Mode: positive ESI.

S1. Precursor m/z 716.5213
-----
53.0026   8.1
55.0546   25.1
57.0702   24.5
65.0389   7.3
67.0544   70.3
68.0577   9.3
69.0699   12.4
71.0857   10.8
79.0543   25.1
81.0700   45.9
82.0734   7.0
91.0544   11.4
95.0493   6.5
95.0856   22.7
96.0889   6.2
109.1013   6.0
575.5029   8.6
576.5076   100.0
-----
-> Ion formula probably C39H75NO8P+. It comes off at 406 s. CE 53.
Peaks:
m/z 575.5029 C37H67O4+
m/z 109.1013 C8H13+
m/z 95.0856 C7H11+
m/z 95.0493 C6H7O+
m/z 91.0544 C7H7+
m/z 81.0700 C6H9+
m/z 79.0543 C6H7+
m/z 71.0857 C5H11+
m/z 69.0699 C5H9+
m/z 67.0544 C5H7+
m/z 65.0389 C5H5+
m/z 57.0702 C4H9+
m/z 55.0546 C4H7+
m/z 53.0026 C3HO+

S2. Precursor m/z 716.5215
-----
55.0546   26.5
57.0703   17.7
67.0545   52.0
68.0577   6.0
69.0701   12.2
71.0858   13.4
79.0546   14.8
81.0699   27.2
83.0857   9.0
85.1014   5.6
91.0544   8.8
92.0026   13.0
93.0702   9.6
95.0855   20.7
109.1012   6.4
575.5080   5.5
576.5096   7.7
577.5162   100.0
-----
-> Ion formula probably C39H75NO8P+. It comes off at 410 s. CE 53.
Peaks:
m/z 109.1012 C8H13+
m/z 95.0855 C7H11+
m/z 93.0702 C7H9+
m/z 91.0544 C7H7+
m/z 85.1014 C6H13+
m/z 83.0857 C6H11+
m/z 81.0699 C6H9+
m/z 79.0546 C6H7+
m/z 71.0858 C5H11+
m/z 69.0701 C5H9+
m/z 67.0545 C5H7+
m/z 57.0703 C4H9+
m/z 55.0546 C4H7+

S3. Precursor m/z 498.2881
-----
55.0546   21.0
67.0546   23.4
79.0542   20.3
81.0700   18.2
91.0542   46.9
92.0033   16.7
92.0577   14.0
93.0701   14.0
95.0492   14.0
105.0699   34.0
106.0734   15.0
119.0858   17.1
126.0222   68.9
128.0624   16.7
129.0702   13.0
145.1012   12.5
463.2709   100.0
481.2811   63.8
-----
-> Ion formula C26H44NO6S+; adduct and structure open. Class: Steroids and steroid derivatives. Another ion of the same compound would help confirm this. It comes off at 410 s. CE 53.
Peaks:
m/z 145.1012 C11H13+
m/z 129.0702 C10H9+
m/z 128.0624 C10H8+•
m/z 126.0222 C2H8NO3S+
m/z 119.0858 C9H11+
m/z 105.0699 C8H9+
m/z 95.0492 C6H7O+
m/z 93.0701 C7H9+
m/z 91.0542 C7H7+
m/z 81.0700 C6H9+
m/z 79.0542 C6H7+
m/z 67.0546 C5H7+
m/z 55.0546 C4H7+

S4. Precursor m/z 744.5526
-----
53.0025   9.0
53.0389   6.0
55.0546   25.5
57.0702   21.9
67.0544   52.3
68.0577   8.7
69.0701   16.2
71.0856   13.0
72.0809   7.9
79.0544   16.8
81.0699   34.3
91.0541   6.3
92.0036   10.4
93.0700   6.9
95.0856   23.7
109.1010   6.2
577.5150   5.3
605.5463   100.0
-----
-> Ion formula C41H79NO8P+; adduct and structure open. Class: Glycerophospholipids. It comes off at 413 s. CE 53.
Peaks:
m/z 109.1010 C8H13+
m/z 95.0856 C7H11+
m/z 93.0700 C7H9+
m/z 91.0541 C7H7+
m/z 81.0699 C6H9+
m/z 79.0544 C6H7+
m/z 72.0809 C4H10N+
m/z 71.0856 C5H11+
m/z 69.0701 C5H9+
m/z 67.0544 C5H7+
m/z 57.0702 C4H9+
m/z 55.0546 C4H7+
m/z 53.0389 C4H5+
m/z 53.0025 C3HO+

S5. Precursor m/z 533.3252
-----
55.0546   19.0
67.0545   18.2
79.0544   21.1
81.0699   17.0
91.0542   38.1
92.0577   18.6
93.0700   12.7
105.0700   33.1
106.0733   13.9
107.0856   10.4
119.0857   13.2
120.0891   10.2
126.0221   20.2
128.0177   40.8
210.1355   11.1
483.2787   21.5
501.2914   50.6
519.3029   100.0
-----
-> Ion C26H49N2O7S+, likely [M+NH4]+ of C26H45NO7S; structure open. Class: Steroids and steroid derivatives. Another ion of the same compound would help confirm this. It comes off at 417 s. CE 53.
Peaks:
m/z 126.0221 C2H8NO3S+
m/z 119.0857 C9H11+
m/z 107.0856 C8H11+
m/z 105.0700 C8H9+
m/z 93.0700 C7H9+
m/z 91.0542 C7H7+
m/z 81.0699 C6H9+
m/z 79.0544 C6H7+
m/z 67.0545 C5H7+
m/z 55.0546 C4H7+

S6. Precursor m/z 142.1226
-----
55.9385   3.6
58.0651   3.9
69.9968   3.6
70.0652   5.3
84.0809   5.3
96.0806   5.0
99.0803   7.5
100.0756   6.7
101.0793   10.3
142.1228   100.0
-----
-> Ion formula C8H16NO+; adduct and structure open. It comes off at 419 s. CE 53.
Peaks:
m/z 142.1228 C8H16NO+ precursor
m/z 100.0756 C5H10NO+ (loss of C3H6)
m/z 99.0803 C6H11O+ (loss of C2H5N)
m/z 96.0806 C6H10N+ (loss of C2H6O)
m/z 84.0809 C5H10N+ (loss of C3H6O)
m/z 70.0652 C4H8N+ (loss of C4H8O)
m/z 58.0651 C3H8N+ (loss of C5H8O)

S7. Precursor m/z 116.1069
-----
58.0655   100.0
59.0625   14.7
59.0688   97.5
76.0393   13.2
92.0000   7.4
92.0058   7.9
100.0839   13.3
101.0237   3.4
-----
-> Ion formula C6H14NO+; adduct and structure open. Much of the strong signal is not assigned to this ion. It comes off at 426 s. CE 53.

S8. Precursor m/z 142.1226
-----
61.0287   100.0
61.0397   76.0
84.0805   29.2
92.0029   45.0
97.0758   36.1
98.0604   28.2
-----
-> Ion formula probably C8H16NO+. Much of the strong signal is not assigned to this ion. It comes off at 426 s. CE 53.

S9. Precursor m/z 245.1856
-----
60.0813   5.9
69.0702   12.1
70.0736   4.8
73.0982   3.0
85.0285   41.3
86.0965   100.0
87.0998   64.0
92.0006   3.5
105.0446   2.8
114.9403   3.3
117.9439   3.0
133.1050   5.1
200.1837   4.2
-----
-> Tentatively Leucylleucine, CC(C)CC(N)C(=O)NC(CC(C)C)C(=O)O or a related isomer (C12H24N2O3, [M+H]+). Class: Carboxylic acids and derivatives. It comes off at 429 s. CE 53.
Peaks:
m/z 86.0965 C5H12N+
m/z 85.0285 C4H5O2+
m/z 69.0702 C5H9+
m/z 60.0813 C3H10N+
Possible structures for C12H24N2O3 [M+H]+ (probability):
Leucylleucine, CC(C)CC(N)C(=O)NC(CC(C)C)C(=O)O: 0.53
H-Leu-Ile-OH, CCC(C)C(NC(=O)C(N)CC(C)C)C(=O)O: 0.05
H-Ile-Leu-OH, CCC(C)C(N)C(=O)NC(CC(C)C)C(=O)O: 0.04
Isoleucylisoleucine, CCC(C)C(N)C(=O)NC(C(=O)O)C(C)CC: 0.03
something else: 0.35

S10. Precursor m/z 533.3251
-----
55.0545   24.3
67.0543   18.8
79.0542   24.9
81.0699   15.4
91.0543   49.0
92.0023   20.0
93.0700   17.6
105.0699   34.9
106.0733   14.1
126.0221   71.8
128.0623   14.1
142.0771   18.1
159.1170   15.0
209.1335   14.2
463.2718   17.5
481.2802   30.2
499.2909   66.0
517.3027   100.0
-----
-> Ion formula probably C26H49N2O7S+. It comes off at 430 s. CE 53.
Peaks:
m/z 463.2718 C23H43O7S+ (loss of C3H6N2)
m/z 209.1335 C16H17+
m/z 159.1170 C12H15+
m/z 142.0771 C11H10+•
m/z 128.0623 C10H8+•
m/z 126.0221 C2H8NO3S+
m/z 105.0699 C8H9+
m/z 93.0700 C7H9+
m/z 91.0543 C7H7+
m/z 81.0699 C6H9+
m/z 79.0542 C6H7+
m/z 67.0543 C5H7+
m/z 55.0545 C4H7+

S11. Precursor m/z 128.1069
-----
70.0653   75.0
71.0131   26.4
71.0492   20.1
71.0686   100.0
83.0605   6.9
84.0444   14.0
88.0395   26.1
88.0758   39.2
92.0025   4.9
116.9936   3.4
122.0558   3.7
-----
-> Ion formula C7H14NO+; adduct and structure open. Much of the strong signal is not assigned to this ion. It comes off at 436 s. CE 53.

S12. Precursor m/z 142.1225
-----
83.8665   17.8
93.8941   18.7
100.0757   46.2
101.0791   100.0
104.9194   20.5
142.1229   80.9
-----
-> Ion formula probably C8H16NO+. Much of the strong signal is not assigned to this ion. It comes off at 443 s. CE 53.

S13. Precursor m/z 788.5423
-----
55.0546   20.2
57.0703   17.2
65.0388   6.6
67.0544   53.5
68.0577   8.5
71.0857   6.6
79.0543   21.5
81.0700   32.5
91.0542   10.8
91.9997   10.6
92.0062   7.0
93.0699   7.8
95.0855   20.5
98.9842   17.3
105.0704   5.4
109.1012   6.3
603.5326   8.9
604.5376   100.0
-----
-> Ion formula C42H79NO10P+; adduct and structure open. Class: Glycerophospholipids. It comes off at 446 s. CE 53.
Peaks:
m/z 109.1012 C8H13+
m/z 105.0704 C8H9+
m/z 98.9842 H4O4P+
m/z 95.0855 C7H11+
m/z 93.0699 C7H9+
m/z 91.0542 C7H7+
m/z 81.0700 C6H9+
m/z 79.0543 C6H7+
m/z 71.0857 C5H11+
m/z 67.0544 C5H7+
m/z 65.0388 C5H5+
m/z 57.0703 C4H9+
m/z 55.0546 C4H7+

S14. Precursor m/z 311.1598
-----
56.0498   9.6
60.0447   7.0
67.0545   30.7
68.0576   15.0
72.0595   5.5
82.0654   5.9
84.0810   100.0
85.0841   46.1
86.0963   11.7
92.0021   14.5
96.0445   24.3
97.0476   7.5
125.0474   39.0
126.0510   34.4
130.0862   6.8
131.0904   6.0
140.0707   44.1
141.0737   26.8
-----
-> Ion C15H23N2O5+, likely [M+H]+ of C15H22N2O5; structure open. Class: Carboxylic acids and derivatives. A better scan would help confirm this. It comes off at 449 s. CE 53.
Peaks:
m/z 140.0707 C7H10NO2+
m/z 130.0862 C6H12NO2+
m/z 125.0474 C6H7NO2+•
m/z 96.0445 C5H6NO+
m/z 86.0963 C5H12N+
m/z 84.0810 C5H10N+
m/z 82.0654 C5H8N+
m/z 67.0545 C5H7+
m/z 60.0447 C2H6NO+
m/z 56.0498 C3H6N+

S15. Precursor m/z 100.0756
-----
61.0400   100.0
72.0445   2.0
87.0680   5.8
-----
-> Ion formula C5H10NO+; adduct and structure open. Much of the strong signal is not assigned to this ion. It comes off at 455 s. CE 53.

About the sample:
Organism: Mus musculus
Acquired on: Thermo Q Exactive Orbitrap
Study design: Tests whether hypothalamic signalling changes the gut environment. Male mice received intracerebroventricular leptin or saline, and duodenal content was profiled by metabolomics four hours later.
Material: duodenum intestinal content
Dose: 3 µg per mouse
Time: 4 h after injection
Treatment: intracerebroventricular leptin
Sample metadata: sample source: Intestinal content
Title: Rapid modulation of gut microbiota composition by hypothalamic circuits in mice
Repository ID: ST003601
